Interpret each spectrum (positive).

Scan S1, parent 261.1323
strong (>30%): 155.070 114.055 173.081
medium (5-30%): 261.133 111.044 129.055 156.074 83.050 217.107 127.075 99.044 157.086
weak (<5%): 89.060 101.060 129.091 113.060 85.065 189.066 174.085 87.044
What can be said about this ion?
Best ion formula, uncertain: C12H21O6+. Retention time: 3.1 min.
Peak formulas, by exact mass: 83.050 = C5H7O+ | 89.060 = C4H9O2+ | 99.044 = C5H7O2+ | 101.060 = C5H9O2+ | 111.044 = C6H7O2+ | 127.075 = C7H11O2+ | 129.055 = C6H9O3+ | 129.091 = C7H13O2+ | 157.086 = C8H13O3+ | 217.107 = C10H17O5+ | 261.133 = C12H21O6+ (precursor)

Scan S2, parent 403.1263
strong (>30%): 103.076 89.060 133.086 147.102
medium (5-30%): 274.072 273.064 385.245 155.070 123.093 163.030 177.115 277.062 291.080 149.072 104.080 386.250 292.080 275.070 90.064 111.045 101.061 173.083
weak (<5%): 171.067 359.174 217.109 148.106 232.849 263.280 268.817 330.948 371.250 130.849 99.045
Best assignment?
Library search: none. Formula candidates: C21H20N2NaO5+, score 0.24. By mass alone: 123.093 C7H11N2+, 89.060 C4H9O2+. Retention time: 3.1 min.

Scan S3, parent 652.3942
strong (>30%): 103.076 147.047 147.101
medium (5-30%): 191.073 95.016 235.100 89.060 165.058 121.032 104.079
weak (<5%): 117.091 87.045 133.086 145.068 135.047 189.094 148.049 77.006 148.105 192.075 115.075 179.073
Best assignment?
Best ion formula, uncertain: C28H62NO13S+. Retention time: 3.1 min.
Peak formulas, by exact mass: 87.045 = C4H7O2+ | 89.060 = C4H9O2+ | 95.016 = C2H7O2S+ | 103.076 = C5H11O2+ | 117.091 = C6H13O2+ | 121.032 = C4H9O2S+ | 147.047 = C6H11O2S+ | 147.101 = C7H15O3+ | 165.058 = C6H13O3S+ | 191.073 = C8H15O3S+ | 235.100 = C10H19O4S+

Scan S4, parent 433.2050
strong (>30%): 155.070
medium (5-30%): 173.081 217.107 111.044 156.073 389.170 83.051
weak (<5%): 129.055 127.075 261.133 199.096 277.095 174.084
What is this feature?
[M+H]+ of C20H32O10; best candidate, uncertain: 1,4,7,14,17,20-hexaoxacyclohexacosane-8,13,21,26-tetrone, O=C1CCCCC(=O)OCCOCCOC(=O)CCCCC(=O)OCCOCCO1. Likely class: Carboxylic acids and derivatives. Retention time: 3.1 min.
Peak formulas, by exact mass: 83.051 = C5H7O+ | 111.044 = C6H7O2+ | 127.075 = C7H11O2+ | 129.055 = C6H9O3+ | 217.107 = C10H17O5+
Structure candidates for C20H32O10 [M+H]+, most likely first: 1,4,7,14,17,20-hexaoxacyclohexacosane-8,13,21,26-tetrone, O=C1CCCCC(=O)OCCOCCOC(=O)CCCCC(=O)OCCOCCO1: 66% | not listed: 34%

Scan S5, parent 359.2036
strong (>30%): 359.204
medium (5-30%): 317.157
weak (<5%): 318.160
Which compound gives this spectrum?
C16H32NaO7+; most likely C16H32O7 as [M+Na]+. No structure assigned. A better scan would help confirm this. Retention time: 3.1 min.
Peak formulas, by exact mass: 317.157 = C13H26NaO7+ | 359.204 = C16H32NaO7+ (precursor)
Structure candidates for C16H32O7 [M+Na]+, most likely first: C=CCOCCOCCOCCOCCOCCOCCOC: 20% | not listed: 80%

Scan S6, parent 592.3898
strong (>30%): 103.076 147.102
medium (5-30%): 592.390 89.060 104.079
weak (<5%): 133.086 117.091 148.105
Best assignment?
[M+NH4]+ of C26H54O13; best candidate, uncertain: COCCOCCOCCOCCOCCOCCOCCOCCOCCOCCOCCOCCOC. Likely class: Organooxygen compounds. Retention time: 3.1 min.
Peak formulas, by exact mass: 89.060 = C4H9O2+ | 103.076 = C5H11O2+ | 147.102 = C7H15O3+ | 592.390 = C26H58NO13+ (precursor)
Structure candidates for C26H54O13 [M+NH4]+, most likely first: COCCOCCOCCOCCOCCOCCOCCOCCOCCOCCOCCOCCOC: 58% | not listed: 42%

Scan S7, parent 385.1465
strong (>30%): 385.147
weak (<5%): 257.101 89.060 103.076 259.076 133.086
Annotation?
[M+Na]+ of C16H26O9; best candidate, uncertain: O=C(O)CCCCC(=O)OCCOCCOC(=O)CCCCC(=O)O. Likely class: Carboxylic acids and derivatives. This ion alone may not settle the call. Retention time: 3.1 min.
Peak formulas, by exact mass: 89.060 = C4H9O2+ | 103.076 = C5H11O2+ | 385.147 = C16H26NaO9+ (precursor)

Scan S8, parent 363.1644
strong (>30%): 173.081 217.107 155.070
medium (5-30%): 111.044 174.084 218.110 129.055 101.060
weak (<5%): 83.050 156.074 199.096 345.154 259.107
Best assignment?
[M+H]+ of C16H26O9; best candidate, uncertain: O=C(O)CCCCC(=O)OCCOCCOC(=O)CCCCC(=O)O. Likely class: Carboxylic acids and derivatives. Retention time: 3.1 min.
Peak formulas, by exact mass: 101.060 = C5H9O2+ | 111.044 = C6H7O2+ | 129.055 = C6H9O3+ | 217.107 = C10H17O5+
Structure candidates for C16H26O9 [M+H]+, most likely first: O=C(O)CCCCC(=O)OCCOCCOC(=O)CCCCC(=O)O: 57% | not listed: 43%

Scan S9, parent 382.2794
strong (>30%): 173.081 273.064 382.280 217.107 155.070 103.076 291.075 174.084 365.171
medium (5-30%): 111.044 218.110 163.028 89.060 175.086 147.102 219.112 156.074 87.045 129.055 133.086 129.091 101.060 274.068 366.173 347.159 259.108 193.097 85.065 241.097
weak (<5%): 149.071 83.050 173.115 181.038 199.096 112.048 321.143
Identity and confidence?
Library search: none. No confident formula. By mass alone: 89.060 C4H9O2+, 87.045 C4H7O2+. Retention time: 3.1 min.

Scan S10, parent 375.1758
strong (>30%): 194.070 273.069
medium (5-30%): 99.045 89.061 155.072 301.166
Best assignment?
Best ion formula, uncertain: C16H32KO7+. This ion alone may not settle the call. Retention time: 3.2 min.
Peak formulas, by exact mass: 89.061 = C4H9O2+ | 99.045 = C5H7O2+

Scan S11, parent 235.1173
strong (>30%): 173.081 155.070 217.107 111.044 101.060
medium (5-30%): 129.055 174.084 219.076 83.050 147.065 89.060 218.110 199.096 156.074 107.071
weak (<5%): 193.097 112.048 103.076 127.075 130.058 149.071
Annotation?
Tentatively 6-[2-(2-hydroxyethoxy)ethoxy]-6-oxohexanoic acid, O=C(O)CCCCC(=O)OCCOCCO or a related isomer (C10H18O6, [M+H]+). Likely class: Hydroxy acids and derivatives. Retention time: 3.2 min.
Peak formulas, by exact mass: 83.050 = C5H7O+ | 89.060 = C4H9O2+ | 101.060 = C5H9O2+ | 107.071 = C4H11O3+ | 111.044 = C6H7O2+ | 129.055 = C6H9O3+ | 147.065 = C6H11O4+ | 199.096 = C10H15O4+ | 217.107 = C10H17O5+
Structure candidates for C10H18O6 [M+H]+, most likely first: 6-[2-(2-hydroxyethoxy)ethoxy]-6-oxohexanoic acid, O=C(O)CCCCC(=O)OCCOCCO: 33% | bis(2-hydroxyethyl) hexanedioate, O=C(CCCCC(=O)OCCO)OCCO: 18% | not listed: 49%

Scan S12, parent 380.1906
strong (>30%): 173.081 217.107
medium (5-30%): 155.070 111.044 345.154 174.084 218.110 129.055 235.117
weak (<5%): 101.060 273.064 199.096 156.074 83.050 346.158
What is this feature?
[M+NH4]+ of C16H26O9, probably O=C(O)CCCCC(=O)OCCOCCOC(=O)CCCCC(=O)O. Likely class: Carboxylic acids and derivatives. Retention time: 3.2 min.
Peak formulas, by exact mass: 101.060 = C5H9O2+ | 111.044 = C6H7O2+ | 129.055 = C6H9O3+ | 217.107 = C10H17O5+ | 235.117 = C10H19O6+ | 345.154 = C16H25O8+
Structure candidates for C16H26O9 [M+NH4]+, most likely first: O=C(O)CCCCC(=O)OCCOCCOC(=O)CCCCC(=O)O: 78% | not listed: 22%

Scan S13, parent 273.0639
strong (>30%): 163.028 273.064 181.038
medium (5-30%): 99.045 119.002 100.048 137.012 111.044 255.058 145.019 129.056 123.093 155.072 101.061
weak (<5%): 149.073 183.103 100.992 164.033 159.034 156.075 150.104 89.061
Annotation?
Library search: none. Formula candidates: C9H11ClFN6O+, score 0.51. Top candidate: [M+H]+ of C9H10ClFN6O. Assuming C9H11ClFN6O+: fragment formulas: 255.058 C9H9ClFN6+, 129.056 C4H6FN4+, 123.093 C7H11N2+, 119.002 C3H4ClN2O+. Retention time: 3.2 min.

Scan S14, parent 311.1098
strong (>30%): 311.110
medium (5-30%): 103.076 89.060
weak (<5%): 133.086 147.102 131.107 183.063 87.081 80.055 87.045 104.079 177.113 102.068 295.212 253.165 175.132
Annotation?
C13H20NaO7+; most likely C13H20O7 as [M+Na]+. No structure assigned. This ion alone may not settle the call. Retention time: 3.2 min.
Peak formulas, by exact mass: 87.045 = C4H7O2+ | 87.081 = C5H11O+ | 89.060 = C4H9O2+ | 103.076 = C5H11O2+ | 131.107 = C7H15O2+ | 147.102 = C7H15O3+ | 177.113 = C8H17O4+ | 183.063 = C7H12NaO4+ | 311.110 = C13H20NaO7+ (precursor)

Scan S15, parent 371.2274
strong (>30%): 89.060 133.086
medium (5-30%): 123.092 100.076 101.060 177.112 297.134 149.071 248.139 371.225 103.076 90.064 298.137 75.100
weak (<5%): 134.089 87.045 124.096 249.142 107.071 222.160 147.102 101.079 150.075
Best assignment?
[M+H]+ of C16H34O9; best candidate, uncertain: Octaethylene glycol, OCCOCCOCCOCCOCCOCCOCCOCCO. Retention time: 3.2 min.
Peak formulas, by exact mass: 87.045 = C4H7O2+ | 89.060 = C4H9O2+ | 101.060 = C5H9O2+ | 103.076 = C5H11O2+ | 177.112 = C8H17O4+ | 371.225 = C16H35O9+ (precursor)
Structure candidates for C16H34O9 [M+H]+, most likely first: Octaethylene glycol, OCCOCCOCCOCCOCCOCCOCCOCCO: 54% | not listed: 46%

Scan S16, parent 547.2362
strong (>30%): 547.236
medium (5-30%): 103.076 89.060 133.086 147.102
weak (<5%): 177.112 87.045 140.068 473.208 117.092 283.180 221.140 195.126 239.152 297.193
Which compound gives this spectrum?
C23H40NaO13+; most likely C23H40O13 as [M+Na]+. No structure assigned. This ion alone may not settle the call. Retention time: 3.2 min.
Peak formulas, by exact mass: 87.045 = C4H7O2+ | 89.060 = C4H9O2+ | 103.076 = C5H11O2+ | 117.092 = C6H13O2+ | 147.102 = C7H15O3+ | 177.112 = C8H17O4+ | 473.208 = C22H33O11+ | 547.236 = C23H40NaO13+ (precursor)

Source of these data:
Species: Homo sapiens
Acquired on: Q Exactive
Preparation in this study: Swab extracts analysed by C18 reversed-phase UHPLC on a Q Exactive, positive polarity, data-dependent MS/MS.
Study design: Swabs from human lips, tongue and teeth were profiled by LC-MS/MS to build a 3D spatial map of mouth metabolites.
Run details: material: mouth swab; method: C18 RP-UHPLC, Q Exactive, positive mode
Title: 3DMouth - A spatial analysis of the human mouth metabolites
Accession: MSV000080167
